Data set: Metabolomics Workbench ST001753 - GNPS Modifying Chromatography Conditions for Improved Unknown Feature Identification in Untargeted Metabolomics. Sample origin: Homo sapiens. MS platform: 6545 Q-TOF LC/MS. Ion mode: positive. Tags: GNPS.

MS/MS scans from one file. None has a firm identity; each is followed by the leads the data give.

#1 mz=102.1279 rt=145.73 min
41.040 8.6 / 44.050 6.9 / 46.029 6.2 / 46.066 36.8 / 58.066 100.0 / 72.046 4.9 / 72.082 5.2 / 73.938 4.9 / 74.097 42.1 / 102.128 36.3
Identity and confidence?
[M+H]+ of C6H15N, probably Triethylamine, CCN(CC)CC.
Possible structures for C6H15N [M+H]+ (probability): Triethylamine, CCN(CC)CC, p=80% | other, p=20%
Peaks: 102.128 precursor | 74.097 C4H12N+ (loss of C2H4) | 72.082 C4H10N+ (loss of C2H6) | 58.066 C3H8N+ (loss of C3H8) | 46.066 C2H8N+ (loss of C4H8) | 44.050 C2H6N+ (loss of C4H10)

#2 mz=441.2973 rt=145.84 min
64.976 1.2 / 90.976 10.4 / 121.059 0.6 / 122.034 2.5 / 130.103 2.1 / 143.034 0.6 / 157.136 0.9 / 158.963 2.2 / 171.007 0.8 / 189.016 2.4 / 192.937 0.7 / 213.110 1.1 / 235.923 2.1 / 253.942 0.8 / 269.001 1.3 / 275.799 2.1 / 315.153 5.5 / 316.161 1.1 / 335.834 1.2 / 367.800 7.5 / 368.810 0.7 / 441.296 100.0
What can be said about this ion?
Best ion formula, uncertain: C26H42NaO4+.

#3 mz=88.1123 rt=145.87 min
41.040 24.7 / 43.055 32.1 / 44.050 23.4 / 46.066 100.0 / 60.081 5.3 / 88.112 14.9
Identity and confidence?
Likely formula C5H13N ([M+H]+, ion C5H14N+). Class: Organonitrogen compounds.
Possible structures for C5H13N [M+H]+ (probability): N-ethylpropan-1-amine, CCCNCC, p=16% | N,N-dimethylpropan-1-amine, CCCN(C)C, p=8% | N-ethylpropan-2-amine, CCNC(C)C, p=4% | methanidyl-methyl-propan-2-ylazanium, [CH2-][NH+](C)C(C)C, p=3% | other, p=69%
Peaks: 88.112 precursor | 60.081 C3H10N+ (loss of C2H4) | 46.066 C2H8N+ (loss of C3H6) | 44.050 C2H6N+ (loss of C3H8) | 43.055 C3H7+ (loss of C2H7N) | 41.040 C3H5+ (loss of C2H9N)

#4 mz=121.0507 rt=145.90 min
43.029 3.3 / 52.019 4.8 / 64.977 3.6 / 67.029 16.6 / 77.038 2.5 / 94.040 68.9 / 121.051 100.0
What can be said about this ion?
[M+H]+ of C5H4N4, probably Purine, c1ncc2nc[nH]c2n1.
Possible structures for C5H4N4 [M+H]+ (probability): Purine, c1ncc2nc[nH]c2n1, p=86% | other, p=14%
Peaks: 121.051 precursor | 94.040 C4H4N3+ (loss of HCN) | 67.029 C3H3N2+ (loss of C2H2N2) | 52.019 C3H2N+ (loss of C2H3N3)

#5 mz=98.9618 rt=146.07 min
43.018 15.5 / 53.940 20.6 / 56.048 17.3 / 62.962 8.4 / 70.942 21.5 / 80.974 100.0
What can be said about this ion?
Likely inorganic or metal-containing ion.

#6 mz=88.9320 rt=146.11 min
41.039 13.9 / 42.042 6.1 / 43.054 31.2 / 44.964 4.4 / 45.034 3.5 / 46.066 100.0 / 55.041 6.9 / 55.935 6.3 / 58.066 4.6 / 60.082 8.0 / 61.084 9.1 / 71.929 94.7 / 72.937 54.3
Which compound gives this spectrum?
Probably not a sample metabolite as such: iron adduct ion, FeHO2+.

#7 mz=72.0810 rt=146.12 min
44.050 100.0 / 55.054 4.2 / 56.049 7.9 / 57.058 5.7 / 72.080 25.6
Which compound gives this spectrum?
Likely formula C4H9N ([M+H]+, ion C4H10N+).
Possible structures for C4H9N [M+H]+ (probability): Pyrrolidine, C1CCNC1, p=39% | 3-Buten-1-amine, C=CCCN, p=7% | N-methylcyclopropanamine, CNC1CC1, p=4% | other, p=50%
Peaks: 72.080 precursor | 56.049 C3H6N+ (loss of CH4) | 55.054 C4H7+ (loss of NH3) | 44.050 C2H6N+ (loss of C2H4)

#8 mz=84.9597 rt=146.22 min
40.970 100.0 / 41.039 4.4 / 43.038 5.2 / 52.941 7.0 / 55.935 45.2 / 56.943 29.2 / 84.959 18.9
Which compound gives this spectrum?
Likely inorganic or metal-containing ion.

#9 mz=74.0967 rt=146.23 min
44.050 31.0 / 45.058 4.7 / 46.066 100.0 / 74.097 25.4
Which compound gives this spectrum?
The ion is C4H12N+. May be an in-source fragment.
Peaks: 74.097 precursor | 46.066 C2H8N+ (loss of C2H4) | 44.050 C2H6N+ (loss of C2H6)

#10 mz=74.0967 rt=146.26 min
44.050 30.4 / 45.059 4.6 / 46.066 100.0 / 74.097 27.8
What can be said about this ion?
The ion is C4H12N+. May be an in-source fragment.
Peaks: 74.097 precursor | 46.066 C2H8N+ (loss of C2H4) | 44.050 C2H6N+ (loss of C2H6)

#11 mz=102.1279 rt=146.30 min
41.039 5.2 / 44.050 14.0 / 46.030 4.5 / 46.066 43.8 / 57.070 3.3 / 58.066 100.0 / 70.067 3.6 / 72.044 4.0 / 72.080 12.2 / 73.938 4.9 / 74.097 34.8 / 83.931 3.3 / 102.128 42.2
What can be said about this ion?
[M+H]+ of C6H15N, probably Triethylamine, CCN(CC)CC. Class: Organonitrogen compounds.
Possible structures for C6H15N [M+H]+ (probability): Triethylamine, CCN(CC)CC, p=80% | other, p=20%
Peaks: 102.128 precursor | 74.097 C4H12N+ (loss of C2H4) | 72.080 C4H10N+ (loss of C2H6) | 58.066 C3H8N+ (loss of C3H8) | 46.066 C2H8N+ (loss of C4H8) | 44.050 C2H6N+ (loss of C4H10) | 41.039 C3H5+ (loss of C3H11N)

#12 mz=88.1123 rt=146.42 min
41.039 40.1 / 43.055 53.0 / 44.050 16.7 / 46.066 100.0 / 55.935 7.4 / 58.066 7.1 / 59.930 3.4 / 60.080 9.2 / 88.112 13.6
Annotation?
Likely formula C5H13N ([M+H]+, ion C5H14N+). Class: Organonitrogen compounds.
Possible structures for C5H13N [M+H]+ (probability): N-ethylpropan-1-amine, CCCNCC, p=16% | N,N-dimethylpropan-1-amine, CCCN(C)C, p=8% | N-ethylpropan-2-amine, CCNC(C)C, p=4% | methanidyl-methyl-propan-2-ylazanium, [CH2-][NH+](C)C(C)C, p=3% | other, p=69%
Peaks: 88.112 precursor | 60.080 C3H10N+ (loss of C2H4) | 58.066 C3H8N+ (loss of C2H6) | 46.066 C2H8N+ (loss of C3H6) | 44.050 C2H6N+ (loss of C3H8) | 43.055 C3H7+ (loss of C2H7N) | 41.039 C3H5+ (loss of C2H9N)

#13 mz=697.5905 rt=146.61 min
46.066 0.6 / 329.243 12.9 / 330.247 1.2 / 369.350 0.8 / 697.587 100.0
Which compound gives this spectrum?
Likely formula C47H78O2 ([M+Na]+, ion C47H78NaO2+).
Peaks: 697.587 precursor | 329.243 C20H34NaO2+

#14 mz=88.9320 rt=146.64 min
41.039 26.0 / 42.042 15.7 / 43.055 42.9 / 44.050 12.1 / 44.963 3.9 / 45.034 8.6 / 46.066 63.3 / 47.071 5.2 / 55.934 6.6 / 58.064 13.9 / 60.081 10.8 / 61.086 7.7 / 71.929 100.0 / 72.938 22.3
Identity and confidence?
Probably not a sample metabolite as such: iron adduct ion, FeHO2+.

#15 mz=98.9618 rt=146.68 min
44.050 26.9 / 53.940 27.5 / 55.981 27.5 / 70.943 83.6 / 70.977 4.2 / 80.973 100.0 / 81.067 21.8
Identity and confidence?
Likely inorganic or metal-containing ion.
